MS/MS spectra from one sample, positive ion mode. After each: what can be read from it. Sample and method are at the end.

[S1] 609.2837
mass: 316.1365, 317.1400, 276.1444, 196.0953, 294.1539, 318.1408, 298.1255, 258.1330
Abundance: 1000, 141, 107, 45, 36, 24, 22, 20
ion: C12H23NNaO7+, -, C12H22NO6+, C8H15NNaO3+, -, -, -, -
-> [2M+Na]+ of C12H23NO7; a weak lead is CC(C)CC(NC(C=O)C(O)C(O)C(O)CO)C(=O)O or something close to it. This ion alone may not settle the call. Estimated probability 0.52. Elutes at 25 s.

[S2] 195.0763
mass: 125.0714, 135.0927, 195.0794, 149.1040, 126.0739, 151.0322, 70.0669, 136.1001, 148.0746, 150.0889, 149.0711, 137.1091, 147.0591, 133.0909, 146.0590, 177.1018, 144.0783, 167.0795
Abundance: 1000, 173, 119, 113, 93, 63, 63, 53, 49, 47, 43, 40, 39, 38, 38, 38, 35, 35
ion: C6H9N2O+ (loss of C3H2O2), -, -, -, -, -, -, -, -, -, C8H9N2O+ (loss of CH2O2), -, -, -, -, -, -, -
-> Likely formula C9H10N2O3 ([M+H]+, ion C9H11N2O3+). Estimated probability 0.77. Elutes at 28 s.

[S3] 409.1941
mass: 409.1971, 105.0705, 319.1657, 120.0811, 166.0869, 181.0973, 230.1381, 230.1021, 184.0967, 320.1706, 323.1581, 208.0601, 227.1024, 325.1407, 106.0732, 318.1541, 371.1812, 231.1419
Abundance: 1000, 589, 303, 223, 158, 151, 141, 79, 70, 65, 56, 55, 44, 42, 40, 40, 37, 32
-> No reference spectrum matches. Candidate ion formulas, none certain: C21H27F2N2O4+, score 0.79; C18H30N2NaO7+, score 0.08. The first would be C21H26F2N2O4 as [M+H]+. If C21H27F2N2O4+: main product ions: 323.1581 C17H21F2N2O2+, 319.1657 C17H23N2O4+, 230.1381 C11H20NO4+, 227.1024 C10H15N2O4+, 208.0601 C10H10NO4+, 184.0967 C9H14NO3+, 181.0973 C9H13N2O2+, 120.0811 C8H10N+. Elutes at 34 s.

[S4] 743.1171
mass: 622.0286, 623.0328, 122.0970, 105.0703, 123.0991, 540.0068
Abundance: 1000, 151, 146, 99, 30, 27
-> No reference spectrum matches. No formula scored well. Fragments with one fitting formula: 122.0970 C8H12N+, 105.0703 C8H9+. Elutes at 47 s.

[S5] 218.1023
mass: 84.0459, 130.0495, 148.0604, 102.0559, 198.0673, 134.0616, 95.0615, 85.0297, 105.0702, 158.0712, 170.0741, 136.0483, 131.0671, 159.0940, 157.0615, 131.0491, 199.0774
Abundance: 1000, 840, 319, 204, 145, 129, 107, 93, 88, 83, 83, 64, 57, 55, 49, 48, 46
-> Tentative composition C9H16NO5+. This spectrum alone may not be enough to confirm it. Some main peaks are unassigned, so the spectrum may be mixed. Elutes at 47 s.

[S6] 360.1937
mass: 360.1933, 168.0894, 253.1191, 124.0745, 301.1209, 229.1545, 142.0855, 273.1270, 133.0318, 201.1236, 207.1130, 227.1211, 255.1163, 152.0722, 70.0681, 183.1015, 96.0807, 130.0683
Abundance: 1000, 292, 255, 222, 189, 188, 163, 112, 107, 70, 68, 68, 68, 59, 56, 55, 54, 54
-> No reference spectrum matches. No formula scored well. Precursor loses C3H9N to 301.1209. Fragments with one fitting formula: 96.0807 C6H10N+. Elutes at 48 s.

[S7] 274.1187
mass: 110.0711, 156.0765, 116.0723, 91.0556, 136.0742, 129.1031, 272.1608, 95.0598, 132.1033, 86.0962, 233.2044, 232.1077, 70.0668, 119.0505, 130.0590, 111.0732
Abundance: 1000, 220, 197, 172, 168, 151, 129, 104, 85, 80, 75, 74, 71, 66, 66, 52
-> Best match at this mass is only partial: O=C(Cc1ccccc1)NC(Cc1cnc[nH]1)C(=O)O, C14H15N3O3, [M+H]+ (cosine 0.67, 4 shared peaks). Candidate ion formulas, none certain: C14H16N3O3+, score 0.44. Fragments with one fitting formula: 156.0765 C6H10N3O2+, 129.1031 C6H13N2O+, 110.0711 C5H8N3+, 86.0962 C5H12N+. Elutes at 50 s.

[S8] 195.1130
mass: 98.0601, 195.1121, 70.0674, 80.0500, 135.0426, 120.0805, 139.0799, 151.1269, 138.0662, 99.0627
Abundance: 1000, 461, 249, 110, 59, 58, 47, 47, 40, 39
ion: C5H8NO+ (loss of C5H7NO), precursor, -, C5H6N+ (loss of C5H9NO2), -, C8H10N+ (loss of C2H5NO2), -, -, -, -
-> Ion formula C10H15N2O2+; adduct and structure open. This scan alone may not settle the call. Estimated probability 0.98. Elutes at 55 s.

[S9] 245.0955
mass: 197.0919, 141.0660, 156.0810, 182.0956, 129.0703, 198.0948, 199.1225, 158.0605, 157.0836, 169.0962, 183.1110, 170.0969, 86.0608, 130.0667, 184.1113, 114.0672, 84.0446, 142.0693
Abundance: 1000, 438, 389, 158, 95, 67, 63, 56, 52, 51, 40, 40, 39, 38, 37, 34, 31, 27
ion: C9H13N2O3+ (loss of CH4S), C6H9N2O2+ (loss of C4H8OS), -, -, C10H9+ (loss of H8N2O3S), -, -, C10H8NO+ (loss of H9NO2S), -, -, -, -, -, -, -, -, -, -
-> Tentative composition C10H17N2O3S+. Estimated probability 0.60. Elutes at 61 s.
Possible structures for C10H16N2O3S [M+H]+ (probability): 0.48 CSCCC1NC(=O)C2CC(O)CN2C1=O; 0.52 none of these

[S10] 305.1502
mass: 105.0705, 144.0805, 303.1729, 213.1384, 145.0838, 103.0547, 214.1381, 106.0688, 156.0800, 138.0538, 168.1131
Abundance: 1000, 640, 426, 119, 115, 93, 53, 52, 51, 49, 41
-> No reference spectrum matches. No formula scored well. Fragments with one fitting formula: 144.0805 C10H10N+, 105.0705 C8H9+, 103.0547 C8H7+. Elutes at 71 s.

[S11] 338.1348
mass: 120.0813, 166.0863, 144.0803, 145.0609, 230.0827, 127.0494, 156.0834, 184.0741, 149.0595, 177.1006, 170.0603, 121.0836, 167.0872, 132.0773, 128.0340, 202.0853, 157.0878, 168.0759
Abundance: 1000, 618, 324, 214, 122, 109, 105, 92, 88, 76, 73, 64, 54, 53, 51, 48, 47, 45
ion: C8H10N+, C9H12NO2+ (loss of C6H8N2O4), C10H10N+ (loss of C5H10N2O6), C5H9N2O3+ (loss of C10H11NO3), -, -, -, -, C9H9O2+ (loss of C6H11N3O4), -, C11H8NO+ (loss of C4H12N2O5), -, -, C4H10N3O2+, C5H6NO3+, -, -, -
-> [M+H]+ of C15H19N3O6; probably Asp-Gly-Phe, NC(CC(=O)O)C(=O)NCC(=O)NC(Cc1ccccc1)C(=O)O or a near isomer. Estimated probability 0.72. Elutes at 77 s.
Possible structures for C15H19N3O6 [M+H]+ (probability): 0.72 Asp-Gly-Phe, NC(CC(=O)O)C(=O)NCC(=O)NC(Cc1ccccc1)C(=O)O; 0.28 none of these

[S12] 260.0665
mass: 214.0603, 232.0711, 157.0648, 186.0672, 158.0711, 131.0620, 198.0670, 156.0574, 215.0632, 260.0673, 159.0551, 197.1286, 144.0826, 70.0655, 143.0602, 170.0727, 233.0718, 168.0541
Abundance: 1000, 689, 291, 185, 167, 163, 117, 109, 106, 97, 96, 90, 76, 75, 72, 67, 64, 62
ion: -, C11H10N3O3+ (loss of CO), C11H9O+ (loss of CHN3O3), C10H8N3O+ (loss of C2H2O3), C9H8N3+ (loss of C3H2O4), -, C11H8N3O+ (loss of CH2O3), C11H8O+•, -, precursor, C9H7N2O+ (loss of C3H3NO3), -, -, -, C9H7N2+ (loss of C3H3NO4), -, -, -
-> Likely formula C12H9N3O4 ([M+H]+, ion C12H10N3O4+). Estimated probability 0.98. Elutes at 82 s.

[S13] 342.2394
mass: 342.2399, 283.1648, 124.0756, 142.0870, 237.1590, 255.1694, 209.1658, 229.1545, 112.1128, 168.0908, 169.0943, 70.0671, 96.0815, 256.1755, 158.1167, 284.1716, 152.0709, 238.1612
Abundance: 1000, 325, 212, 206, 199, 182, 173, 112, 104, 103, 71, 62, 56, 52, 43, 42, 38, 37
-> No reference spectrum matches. Candidate ion formulas, none certain: C17H32N3O4+, score 0.14. Fragments with one fitting formula: 152.0709 C8H10NO2+, 142.0870 C7H12NO2+, 124.0756 C7H10NO+, 112.1128 C7H14N+, 96.0815 C6H10N+. Elutes at 96 s.

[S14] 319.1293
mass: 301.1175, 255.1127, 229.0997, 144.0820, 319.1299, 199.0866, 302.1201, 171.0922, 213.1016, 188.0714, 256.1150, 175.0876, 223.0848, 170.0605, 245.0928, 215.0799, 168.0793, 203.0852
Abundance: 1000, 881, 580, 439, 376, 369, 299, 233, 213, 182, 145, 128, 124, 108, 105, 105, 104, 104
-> Tentative composition C16H19N2O5+. Elutes at 110 s.

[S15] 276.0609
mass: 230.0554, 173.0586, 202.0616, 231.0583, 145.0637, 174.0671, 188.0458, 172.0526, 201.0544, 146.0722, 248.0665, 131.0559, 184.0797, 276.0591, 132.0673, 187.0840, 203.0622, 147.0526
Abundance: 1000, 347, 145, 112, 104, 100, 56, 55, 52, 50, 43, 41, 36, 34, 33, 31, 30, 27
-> Ion formula C12H10N3O5+; adduct and structure open. Elutes at 113 s.

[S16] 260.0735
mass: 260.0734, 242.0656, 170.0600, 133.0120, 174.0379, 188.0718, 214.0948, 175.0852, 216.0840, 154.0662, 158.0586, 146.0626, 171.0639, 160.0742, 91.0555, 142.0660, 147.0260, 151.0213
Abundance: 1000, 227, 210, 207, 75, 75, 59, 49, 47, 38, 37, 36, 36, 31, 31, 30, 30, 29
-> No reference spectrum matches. No formula scored well. Precursor loses CO2 to 216.0840. Fragments with one fitting formula: 142.0660 C10H8N+. Elutes at 116 s.

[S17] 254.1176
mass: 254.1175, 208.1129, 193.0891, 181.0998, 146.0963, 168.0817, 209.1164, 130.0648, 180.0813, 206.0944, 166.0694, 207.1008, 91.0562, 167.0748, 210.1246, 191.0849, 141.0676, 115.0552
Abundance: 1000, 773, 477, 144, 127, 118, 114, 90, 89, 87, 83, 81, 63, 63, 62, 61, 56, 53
ion: precursor, C15H14N+ (loss of CH2O2), C14H11N+•, -, C10H12N+ (loss of C6H4O2), C12H10N+ (loss of C4H6O2), -, C9H8N+ (loss of C7H8O2), C13H10N+ (loss of C3H6O2), -, -, -, -, -, -, C15H11+ (loss of CH5NO2), -, C9H7+ (loss of C7H9NO2)
-> Likely formula C16H15NO2 ([M+H]+, ion C16H16NO2+). Estimated probability 0.87. Elutes at 119 s.

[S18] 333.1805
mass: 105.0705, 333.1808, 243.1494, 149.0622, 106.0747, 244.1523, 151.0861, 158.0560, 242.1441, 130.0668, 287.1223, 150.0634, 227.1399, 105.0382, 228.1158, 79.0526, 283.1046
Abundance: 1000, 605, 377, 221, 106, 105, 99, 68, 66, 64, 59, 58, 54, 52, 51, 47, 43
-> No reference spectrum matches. Candidate ion formulas, none certain: C18H25N2O4+, score 0.19. Fragments with one fitting formula: 105.0705 C8H9+. Elutes at 123 s.

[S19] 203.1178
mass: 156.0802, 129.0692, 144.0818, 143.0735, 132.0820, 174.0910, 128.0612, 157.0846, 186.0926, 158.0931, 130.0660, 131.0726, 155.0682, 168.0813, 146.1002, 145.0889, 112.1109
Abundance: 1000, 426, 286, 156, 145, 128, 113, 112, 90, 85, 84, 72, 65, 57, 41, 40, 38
ion: C11H10N+ (loss of CH5NO), C10H9+ (loss of C2H6N2O), C10H10N+ (loss of C2H5NO), C10H9N+•, -, C11H12NO+ (loss of CH3N), -, -, C12H12NO+ (loss of NH3), -, C9H8N+ (loss of C3H7NO), -, -, C12H10N+ (loss of H2O + NH3), -, -, -
-> Tentative composition C12H15N2O+. This spectrum alone may not be enough to confirm it. Estimated probability 0.84. Elutes at 135 s.

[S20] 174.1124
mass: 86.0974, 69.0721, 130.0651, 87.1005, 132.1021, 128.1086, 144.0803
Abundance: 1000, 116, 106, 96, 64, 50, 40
ion: C5H12N+ (loss of C3H4O3), -, -, -, C6H14NO2+ (loss of C2H2O), -, -
-> Tentative composition C8H16NO3+. This spectrum alone may not be enough to confirm it. Estimated probability 0.76. Elutes at 164 s.
Possible structures for C8H15NO3 [M+H]+ (probability): 0.13 N-acetyl-l-leucine, CC(=O)NC(CC(C)C)C(=O)O; 0.05 N-Acetyl-allo-isoleucine, CCC(C)C(NC(C)=O)C(=O)O; 0.82 none of these

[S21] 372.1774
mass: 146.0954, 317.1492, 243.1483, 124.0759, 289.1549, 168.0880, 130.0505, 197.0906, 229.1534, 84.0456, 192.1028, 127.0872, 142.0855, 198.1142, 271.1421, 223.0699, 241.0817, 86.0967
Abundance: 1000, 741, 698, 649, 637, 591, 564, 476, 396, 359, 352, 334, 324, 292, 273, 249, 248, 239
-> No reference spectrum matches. No formula scored well. Fragments with one fitting formula: 168.0880 C6H10N5O+, 130.0505 C5H8NO3+, 127.0872 C6H11N2O+, 124.0759 C7H10NO+, 86.0967 C5H12N+. Elutes at 187 s.

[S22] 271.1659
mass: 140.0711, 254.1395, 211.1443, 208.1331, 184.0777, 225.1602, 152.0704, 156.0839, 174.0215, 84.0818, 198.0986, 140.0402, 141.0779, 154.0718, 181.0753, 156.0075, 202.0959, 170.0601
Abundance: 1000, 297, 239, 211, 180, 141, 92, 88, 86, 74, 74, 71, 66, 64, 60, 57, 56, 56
ion: C7H10NO2+ (loss of C6H13NO2), C13H20NO4+ (loss of NH3), C11H19N2O2+ (loss of C2H4O2), C12H18NO2+ (loss of CH5NO2), -, C12H21N2O2+ (loss of CH2O2), C8H10NO2+ (loss of C5H13NO2), -, -, C5H10N+ (loss of C8H13NO4), -, -, -, -, -, -, -, -
-> Tentative composition C13H23N2O4+. Estimated probability 0.62. Elutes at 192 s.

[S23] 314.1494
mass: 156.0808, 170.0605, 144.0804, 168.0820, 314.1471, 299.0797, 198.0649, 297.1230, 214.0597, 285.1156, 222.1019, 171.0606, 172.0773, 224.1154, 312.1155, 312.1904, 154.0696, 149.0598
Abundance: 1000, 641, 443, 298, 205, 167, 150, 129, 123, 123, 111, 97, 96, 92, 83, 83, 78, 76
ion: C11H10N+ (loss of C6H10N2O3), C11H8NO+ (loss of C6H12N2O2), C10H10N+ (loss of C7H10N2O3), C12H10N+ (loss of C5H10N2O3), precursor, -, -, C17H17N2O3+ (loss of NH3), -, -, -, -, -, -, -, -, -, C9H9O2+ (loss of C8H11N3O)
-> Tentative composition C17H20N3O3+. Estimated probability 0.54. Elutes at 207 s.
Possible structures for C17H19N3O3 [M+H]+ (probability): 0.23 CC1c2[nH]c3ccccc3c2CC2C(=O)N(CCO)CC(=O)N21; 0.77 none of these

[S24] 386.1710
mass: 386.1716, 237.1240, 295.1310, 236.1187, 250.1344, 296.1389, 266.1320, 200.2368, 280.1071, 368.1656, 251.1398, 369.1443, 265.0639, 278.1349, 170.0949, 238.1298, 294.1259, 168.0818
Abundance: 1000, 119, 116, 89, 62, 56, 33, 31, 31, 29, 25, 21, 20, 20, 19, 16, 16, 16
ion: precursor, C12H17N2O3+ (loss of C8H7NO2), C17H17N3O2+•, C15H14N3+ (loss of C5H10O5), C16H16N3+ (loss of C4H8O5), C17H18N3O2+ (loss of C3H6O3), -, -, -, -, -, C20H21N2O5+ (loss of NH3), -, -, -, -, C19H18O3+•, C12H10N+
-> Tentative composition C20H24N3O5+. Estimated probability 0.56. Elutes at 220 s.

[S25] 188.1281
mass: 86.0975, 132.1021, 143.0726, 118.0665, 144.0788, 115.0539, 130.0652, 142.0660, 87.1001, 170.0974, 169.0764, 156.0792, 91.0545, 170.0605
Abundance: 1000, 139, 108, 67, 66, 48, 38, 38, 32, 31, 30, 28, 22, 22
ion: C5H12N+ (loss of C4H6O3), C6H14NO2+ (loss of C3H4O), -, -, -, -, -, -, -, -, -, -, -, -
-> Tentative composition C9H18NO3+. This spectrum alone may not be enough to confirm it. Estimated probability 0.84. Elutes at 221 s.
Possible structures for C9H17NO3 [M+H]+ (probability): 0.10 4-methyl-2-(propanoylamino)pentanoic acid, CCC(=O)NC(CC(C)C)C(=O)O; 0.90 none of these

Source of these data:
Source given for the study: food metagenome
Mass spectrometer: maXis
Study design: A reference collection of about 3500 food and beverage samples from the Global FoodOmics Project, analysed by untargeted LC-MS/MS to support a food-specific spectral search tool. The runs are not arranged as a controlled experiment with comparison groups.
Material: food and beverage
Method: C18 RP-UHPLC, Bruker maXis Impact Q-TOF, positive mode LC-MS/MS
Extract: ethanol
Project: Global Foodomics dataset 3500
Keywords: food
